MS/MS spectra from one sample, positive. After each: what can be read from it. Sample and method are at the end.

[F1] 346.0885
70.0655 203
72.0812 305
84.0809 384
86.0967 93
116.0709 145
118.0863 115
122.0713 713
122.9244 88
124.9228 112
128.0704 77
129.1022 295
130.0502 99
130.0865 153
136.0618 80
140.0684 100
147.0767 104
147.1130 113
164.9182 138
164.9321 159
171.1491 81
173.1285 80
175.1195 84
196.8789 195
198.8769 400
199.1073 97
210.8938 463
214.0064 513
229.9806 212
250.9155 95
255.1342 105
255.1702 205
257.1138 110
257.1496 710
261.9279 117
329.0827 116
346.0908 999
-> Low-mass fragments fit 130.0502 C5H8NO3+, 118.0863 C5H12NO2+, 116.0709 C5H10NO2+, 86.0967 C5H12N+, 84.0809 C5H10N+, 72.0812 C4H10N+, 70.0655 C4H8N+. Formula: undetermined. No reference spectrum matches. It comes off at 0.3 min.

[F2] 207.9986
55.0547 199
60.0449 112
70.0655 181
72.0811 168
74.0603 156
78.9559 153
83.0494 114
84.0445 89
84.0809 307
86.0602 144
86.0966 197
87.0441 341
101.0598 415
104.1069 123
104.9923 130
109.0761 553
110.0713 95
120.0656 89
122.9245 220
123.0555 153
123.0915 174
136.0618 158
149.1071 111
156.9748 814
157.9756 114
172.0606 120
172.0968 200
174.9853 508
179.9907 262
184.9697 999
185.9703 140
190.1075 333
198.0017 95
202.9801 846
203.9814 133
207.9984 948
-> Ion formula probably C5H8KNNaO4+. This ion alone may not settle the call. Much of the strong signal is not assigned to this ion. It comes off at 0.3 min.

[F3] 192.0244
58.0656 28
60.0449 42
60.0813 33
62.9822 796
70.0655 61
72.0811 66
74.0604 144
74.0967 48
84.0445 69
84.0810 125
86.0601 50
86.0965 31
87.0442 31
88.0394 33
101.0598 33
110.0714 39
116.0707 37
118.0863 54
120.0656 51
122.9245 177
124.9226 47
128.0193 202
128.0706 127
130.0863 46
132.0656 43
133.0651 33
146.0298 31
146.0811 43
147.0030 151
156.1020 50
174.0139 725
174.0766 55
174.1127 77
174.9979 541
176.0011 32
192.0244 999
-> Mass differences fit NH3 to 174.9979, H2O to 174.0139, CH3NO to 147.0030, C5H7NO3 to 62.9822. Formula: undetermined. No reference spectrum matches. It comes off at 0.3 min.

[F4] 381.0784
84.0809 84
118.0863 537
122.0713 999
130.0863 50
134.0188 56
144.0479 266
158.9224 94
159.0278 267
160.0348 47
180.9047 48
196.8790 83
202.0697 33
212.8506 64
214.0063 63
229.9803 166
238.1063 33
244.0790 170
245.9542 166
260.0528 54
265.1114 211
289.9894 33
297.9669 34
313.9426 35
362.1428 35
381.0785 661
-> Low-mass fragments fit 118.0863 C5H12NO2+, 84.0809 C5H10N+. Candidate ion formulas, none certain: C16H18ClN4O3S+ 0.10. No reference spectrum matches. It comes off at 0.3 min.

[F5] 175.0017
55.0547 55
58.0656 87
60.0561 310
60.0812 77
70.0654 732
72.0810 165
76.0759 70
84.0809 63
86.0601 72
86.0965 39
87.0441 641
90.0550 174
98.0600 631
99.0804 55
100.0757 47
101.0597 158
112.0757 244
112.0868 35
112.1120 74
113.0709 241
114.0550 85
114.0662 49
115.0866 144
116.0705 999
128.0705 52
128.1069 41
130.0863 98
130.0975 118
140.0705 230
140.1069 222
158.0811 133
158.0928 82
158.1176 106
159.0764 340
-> Formula: undetermined. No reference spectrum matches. It comes off at 0.3 min.

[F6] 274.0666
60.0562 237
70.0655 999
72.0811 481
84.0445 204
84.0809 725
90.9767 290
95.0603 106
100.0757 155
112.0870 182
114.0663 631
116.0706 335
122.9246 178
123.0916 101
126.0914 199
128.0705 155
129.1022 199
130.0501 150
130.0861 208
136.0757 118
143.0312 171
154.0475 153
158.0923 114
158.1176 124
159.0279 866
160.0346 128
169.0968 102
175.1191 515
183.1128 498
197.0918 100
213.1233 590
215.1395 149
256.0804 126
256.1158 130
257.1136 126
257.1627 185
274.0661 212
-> Low-mass fragments fit 130.0501 C5H8NO3+, 116.0706 C5H10NO2+, 84.0445 C4H6NO+, 72.0811 C4H10N+, 70.0655 C4H8N+. Candidate ion formulas, none certain: C9H12N3O7+ 0.45. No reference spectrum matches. It comes off at 0.3 min.

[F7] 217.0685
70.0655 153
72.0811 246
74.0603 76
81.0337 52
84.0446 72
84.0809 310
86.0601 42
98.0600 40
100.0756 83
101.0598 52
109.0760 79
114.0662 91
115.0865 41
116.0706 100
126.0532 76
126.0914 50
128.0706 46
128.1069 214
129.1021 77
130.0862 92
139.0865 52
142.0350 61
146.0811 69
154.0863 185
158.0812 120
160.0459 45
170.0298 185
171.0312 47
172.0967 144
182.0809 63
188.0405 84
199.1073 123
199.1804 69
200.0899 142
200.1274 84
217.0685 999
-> Low-mass fragments fit 109.0760 C6H9N2+, 86.0601 C4H8NO+, 84.0446 C4H6NO+, 74.0603 C3H8NO+, 70.0655 C4H8N+. Formula: undetermined. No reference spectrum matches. It comes off at 0.3 min.

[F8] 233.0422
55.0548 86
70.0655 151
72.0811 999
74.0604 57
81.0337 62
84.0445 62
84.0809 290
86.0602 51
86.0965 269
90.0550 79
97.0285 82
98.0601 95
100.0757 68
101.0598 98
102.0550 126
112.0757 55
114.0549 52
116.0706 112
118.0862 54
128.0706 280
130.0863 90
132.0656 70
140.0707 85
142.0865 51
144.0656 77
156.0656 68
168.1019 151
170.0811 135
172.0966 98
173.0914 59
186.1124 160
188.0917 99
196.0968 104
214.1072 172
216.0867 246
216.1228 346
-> Low-mass fragments fit 144.0656 C6H10NO3+, 116.0706 C5H10NO2+, 114.0549 C5H8NO2+, 102.0550 C4H8NO2+, 90.0550 C3H8NO2+, 86.0602 C4H8NO+, 84.0809 C5H10N+, 84.0445 C4H6NO+, 74.0604 C3H8NO+, 72.0811 C4H10N+, 70.0655 C4H8N+, 55.0548 C4H7+. Formula: undetermined. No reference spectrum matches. It comes off at 0.3 min.

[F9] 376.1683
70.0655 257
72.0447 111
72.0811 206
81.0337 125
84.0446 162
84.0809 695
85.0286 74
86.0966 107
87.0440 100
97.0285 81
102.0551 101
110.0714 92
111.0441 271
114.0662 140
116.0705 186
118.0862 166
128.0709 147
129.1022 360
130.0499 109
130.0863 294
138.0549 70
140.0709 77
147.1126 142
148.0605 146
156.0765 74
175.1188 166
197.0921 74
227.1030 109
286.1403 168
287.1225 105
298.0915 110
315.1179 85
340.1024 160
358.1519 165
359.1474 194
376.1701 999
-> Ion formula probably C15H26N3O8+. A better scan would help confirm this. It comes off at 0.3 min.
Structure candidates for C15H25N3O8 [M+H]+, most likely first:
Leu-Asp-Glu, CC(C)CC(N)C(=O)NC(CC(=O)O)C(=O)NC(CCC(=O)O)C(=O)O, p=0.05
Leu-Glu-Asp, CC(C)CC(N)C(=O)NC(CCC(=O)O)C(=O)NC(CC(=O)O)C(=O)O, p=0.05
none of these, p=0.90
Peak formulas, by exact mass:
376.1701: C15H26N3O8+ (precursor)
359.1474: C15H23N2O8+ loss of NH3
315.1179: C13H19N2O7+ loss of C2H7NO
298.0915: C13H16NO7+ loss of C2H10N2O
287.1225: C12H19N2O6+ loss of C3H7NO2
286.1403: C12H20N3O5+ loss of C3H6O3
227.1030: C10H15N2O4+
197.0921: C9H13N2O3+
156.0765: C6H10N3O2+
148.0605: C5H10NO4+
147.1126: C6H15N2O2+
140.0709: C7H10NO2+
138.0549: C7H8NO2+
130.0863: C6H12NO2+
130.0499: C5H8NO3+
129.1022: C6H13N2O+
128.0709: C6H10NO2+
118.0862: C5H12NO2+
116.0705: C5H10NO2+
114.0662: C4H8N3O+
111.0441: C6H7O2+
110.0714: C5H8N3+
102.0551: C4H8NO2+
97.0285: C5H5O2+
87.0440: C4H7O2+
86.0966: C5H12N+
85.0286: C4H5O2+
84.0809: C5H10N+
84.0446: C4H6NO+
81.0337: C5H5O+
72.0811: C4H10N+
72.0447: C3H6NO+
70.0655: C4H8N+

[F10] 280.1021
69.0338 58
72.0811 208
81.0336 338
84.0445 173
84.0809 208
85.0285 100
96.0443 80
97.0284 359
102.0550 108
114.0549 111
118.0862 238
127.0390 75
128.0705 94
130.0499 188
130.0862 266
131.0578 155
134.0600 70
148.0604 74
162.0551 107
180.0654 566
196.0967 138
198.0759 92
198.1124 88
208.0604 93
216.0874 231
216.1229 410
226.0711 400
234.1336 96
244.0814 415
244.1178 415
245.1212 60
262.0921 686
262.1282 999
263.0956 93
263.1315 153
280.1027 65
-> Likely formula C10H17NO8 ([M+H]+, ion C10H18NO8+). A better scan would help confirm this. It comes off at 0.3 min.
Structure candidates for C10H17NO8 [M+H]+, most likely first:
O=C(O)CCC(NCC1(O)OCC(O)C1O)C(=O)O (in silico), p=0.06
O=C(O)CCC(NCC(=O)C(O)C(O)CO)C(=O)O (in silico), p=0.03
NC(CCC(=O)O)C(=O)OCC1OC(O)C(O)C1O, p=0.03
none of these, p=0.88
Peak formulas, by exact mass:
280.1027: C10H18NO8+ (precursor)
262.0921: C10H16NO7+ loss of H2O
244.0814: C10H14NO6+ loss of 2 H2O
226.0711: C10H12NO5+ loss of 3 H2O
216.0874: C9H14NO5+ loss of CH2O2 + H2O
208.0604: C10H10NO4+ loss of H8O4
198.0759: C9H12NO4+ loss of CH6O4
180.0654: C9H10NO3+
162.0551: C9H8NO2+
148.0604: C5H10NO4+
134.0600: C8H8NO+
130.0862: C6H12NO2+
130.0499: C5H8NO3+
128.0705: C6H10NO2+
127.0390: C6H7O3+
118.0862: C5H12NO2+
114.0549: C5H8NO2+
102.0550: C4H8NO2+
97.0284: C5H5O2+
96.0443: C5H6NO+
85.0285: C4H5O2+
84.0809: C5H10N+
84.0445: C4H6NO+
81.0336: C5H5O+
72.0811: C4H10N+
69.0338: C4H5O+

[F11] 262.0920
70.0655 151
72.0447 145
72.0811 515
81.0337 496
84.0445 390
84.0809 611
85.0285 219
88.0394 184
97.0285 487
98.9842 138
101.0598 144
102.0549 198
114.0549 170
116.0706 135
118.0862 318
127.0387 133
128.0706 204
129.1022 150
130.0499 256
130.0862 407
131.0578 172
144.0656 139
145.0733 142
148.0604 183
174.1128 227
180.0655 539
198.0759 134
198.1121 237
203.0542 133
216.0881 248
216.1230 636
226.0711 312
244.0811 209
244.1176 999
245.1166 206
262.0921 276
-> Likely formula C10H15NO7 ([M+H]+, ion C10H16NO7+). It comes off at 0.3 min.
Peak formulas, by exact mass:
262.0921: C10H16NO7+ (precursor)
244.0811: C10H14NO6+ loss of H2O
226.0711: C10H12NO5+ loss of 2 H2O
216.0881: C9H14NO5+ loss of CH2O2
203.0542: C8H11O6+ loss of C2H5NO
198.0759: C9H12NO4+ loss of CH2O2 + H2O
180.0655: C9H10NO3+ loss of CH6O4
174.1128: C8H16NO3+ loss of C2O4
148.0604: C5H10NO4+
144.0656: C6H10NO3+
130.0862: C6H12NO2+
130.0499: C5H8NO3+
128.0706: C6H10NO2+
127.0387: C6H7O3+
118.0862: C5H12NO2+
116.0706: C5H10NO2+
114.0549: C5H8NO2+
102.0549: C4H8NO2+
101.0598: C5H9O2+
97.0285: C5H5O2+
88.0394: C3H6NO2+
85.0285: C4H5O2+
84.0809: C5H10N+
84.0445: C4H6NO+
81.0337: C5H5O+
72.0811: C4H10N+
72.0447: C3H6NO+
70.0655: C4H8N+

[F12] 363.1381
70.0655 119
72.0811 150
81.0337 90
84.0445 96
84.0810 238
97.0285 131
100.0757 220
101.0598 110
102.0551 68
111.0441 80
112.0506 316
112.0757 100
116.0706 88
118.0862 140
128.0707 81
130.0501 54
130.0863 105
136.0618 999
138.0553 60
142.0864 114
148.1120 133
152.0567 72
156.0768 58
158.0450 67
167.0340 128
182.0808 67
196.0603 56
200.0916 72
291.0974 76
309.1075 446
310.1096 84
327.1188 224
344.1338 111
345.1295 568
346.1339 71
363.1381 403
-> Mass differences fit H2O to 345.1295, 2 H2O to 327.1188, 3 H2O to 309.1075. Low-mass fragments fit 148.1120 C10H14N+, 138.0553 C7H8NO2+, 130.0501 C5H8NO3+, 118.0862 C5H12NO2+, 116.0706 C5H10NO2+, 102.0551 C4H8NO2+, 84.0810 C5H10N+, 84.0445 C4H6NO+, 72.0811 C4H10N+, 70.0655 C4H8N+. Formula: undetermined. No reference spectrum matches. It comes off at 0.3 min.

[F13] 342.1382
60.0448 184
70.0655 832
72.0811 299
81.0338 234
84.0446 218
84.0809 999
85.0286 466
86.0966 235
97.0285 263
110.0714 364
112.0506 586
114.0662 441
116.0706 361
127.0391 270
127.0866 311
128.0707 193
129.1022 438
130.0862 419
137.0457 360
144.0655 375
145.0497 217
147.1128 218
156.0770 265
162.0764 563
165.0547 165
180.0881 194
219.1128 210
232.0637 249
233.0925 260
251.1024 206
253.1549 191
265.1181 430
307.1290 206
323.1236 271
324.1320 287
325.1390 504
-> Likely formula C12H23NO10 ([M+H]+, ion C12H24NO10+). A better scan would help confirm this. It comes off at 0.3 min.
Structure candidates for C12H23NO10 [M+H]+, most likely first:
Trehalosamine, NC1C(OC2OC(CO)C(O)C(O)C2O)OC(CO)C(O)C1O, p=0.06
NC1C(O)C(CO)OC(OC2C(O)OC(CO)C(O)C2O)C1O, p=0.03
NC1C(OC2(CO)OC(CO)C(O)C2O)OC(CO)C(O)C1O, p=0.03
none of these, p=0.88
Peak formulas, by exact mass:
165.0547: C9H9O3+
162.0764: C6H12NO4+
145.0497: C6H9O4+
144.0655: C6H10NO3+
130.0862: C6H12NO2+
128.0707: C6H10NO2+
127.0391: C6H7O3+
116.0706: C5H10NO2+
97.0285: C5H5O2+
86.0966: C5H12N+
85.0286: C4H5O2+
84.0809: C5H10N+
84.0446: C4H6NO+
81.0338: C5H5O+
72.0811: C4H10N+
70.0655: C4H8N+
60.0448: C2H6NO+

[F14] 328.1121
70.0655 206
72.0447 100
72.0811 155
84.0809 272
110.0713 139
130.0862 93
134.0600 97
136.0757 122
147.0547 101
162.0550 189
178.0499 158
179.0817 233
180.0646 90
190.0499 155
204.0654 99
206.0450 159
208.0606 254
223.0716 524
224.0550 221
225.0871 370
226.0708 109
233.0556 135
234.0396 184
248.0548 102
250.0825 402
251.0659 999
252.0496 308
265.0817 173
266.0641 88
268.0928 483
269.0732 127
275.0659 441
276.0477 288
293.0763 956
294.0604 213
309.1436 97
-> Likely metal adduct ion. It comes off at 0.3 min.

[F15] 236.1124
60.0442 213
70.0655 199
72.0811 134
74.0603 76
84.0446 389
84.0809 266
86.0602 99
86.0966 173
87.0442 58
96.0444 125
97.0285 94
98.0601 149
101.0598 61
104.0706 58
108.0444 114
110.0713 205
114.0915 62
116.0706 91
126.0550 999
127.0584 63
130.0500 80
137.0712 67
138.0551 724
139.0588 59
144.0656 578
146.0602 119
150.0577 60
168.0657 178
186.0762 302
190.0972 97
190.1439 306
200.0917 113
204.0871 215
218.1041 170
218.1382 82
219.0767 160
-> [M+H]+ of C9H17NO6; probably Methyl 2-acetamido-2-deoxy-glucopyranoside, COC1OC(CO)C(O)C(O)C1NC(C)=O or a near isomer. It comes off at 0.4 min.
Structure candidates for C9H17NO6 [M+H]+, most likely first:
Methyl 2-acetamido-2-deoxy-glucopyranoside, COC1OC(CO)C(O)C(O)C1NC(C)=O, p=0.28
COC1OC(CO)C(O)C(NC(C)=O)C1O, p=0.04
COC1OC(C(O)CO)C(O)C1NC(C)=O, p=0.03
none of these, p=0.65
Peak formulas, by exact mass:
204.0871: C8H14NO5+ loss of CH4O
200.0917: C9H14NO4+ loss of 2 H2O
186.0762: C8H12NO4+ loss of CH6O2
168.0657: C8H10NO3+ loss of CH8O3
146.0602: C9H8NO+ loss of H10O5
144.0656: C6H10NO3+ loss of C3H8O3
138.0551: C7H8NO2+ loss of C2H10O4
130.0500: C5H8NO3+
126.0550: C6H8NO2+
116.0706: C5H10NO2+
114.0915: C6H12NO+
108.0444: C6H6NO+
104.0706: C4H10NO2+
101.0598: C5H9O2+
98.0601: C5H8NO+
97.0285: C5H5O2+
96.0444: C5H6NO+
87.0442: C4H7O2+
86.0966: C5H12N+
86.0602: C4H8NO+
84.0809: C5H10N+
84.0446: C4H6NO+
74.0603: C3H8NO+
72.0811: C4H10N+
70.0655: C4H8N+
60.0442: C2H6NO+

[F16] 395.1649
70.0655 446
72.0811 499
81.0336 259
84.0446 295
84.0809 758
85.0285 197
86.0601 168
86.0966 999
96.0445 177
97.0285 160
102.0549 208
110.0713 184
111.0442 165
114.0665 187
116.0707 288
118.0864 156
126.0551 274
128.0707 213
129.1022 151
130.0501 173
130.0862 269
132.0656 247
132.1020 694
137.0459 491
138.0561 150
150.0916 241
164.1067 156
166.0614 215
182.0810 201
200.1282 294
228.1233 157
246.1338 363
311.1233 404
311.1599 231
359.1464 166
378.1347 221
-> Likely formula C15H26N2O10 ([M+H]+, ion C15H27N2O10+). A better scan would help confirm this. It comes off at 0.4 min.
Peak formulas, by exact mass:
359.1464: C15H23N2O8+ loss of 2 H2O
311.1233: C14H19N2O6+ loss of CH8O4
246.1338: C11H20NO5+
228.1233: C11H18NO4+
200.1282: C10H18NO3+
182.0810: C9H12NO3+
166.0614: C9H10O3+•
164.1067: C10H14NO+
150.0916: C9H12NO+
132.1020: C6H14NO2+
132.0656: C5H10NO3+
130.0862: C6H12NO2+
130.0501: C5H8NO3+
129.1022: C6H13N2O+
128.0707: C6H10NO2+
126.0551: C6H8NO2+
118.0864: C5H12NO2+
116.0707: C5H10NO2+
111.0442: C6H7O2+
102.0549: C4H8NO2+
97.0285: C5H5O2+
96.0445: C5H6NO+
86.0966: C5H12N+
86.0601: C4H8NO+
85.0285: C4H5O2+
84.0809: C5H10N+
84.0446: C4H6NO+
81.0336: C5H5O+
72.0811: C4H10N+
70.0655: C4H8N+

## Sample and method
Organism or sample type: Mus musculus
Acquired on: Q Exactive
Study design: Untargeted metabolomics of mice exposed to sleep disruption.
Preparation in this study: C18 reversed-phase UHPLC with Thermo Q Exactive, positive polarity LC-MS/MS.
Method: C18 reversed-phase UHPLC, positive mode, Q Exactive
Strain: C57BL/6N
Treatment: sleep disruption (group not specified)
Study: ONR MouseStudy
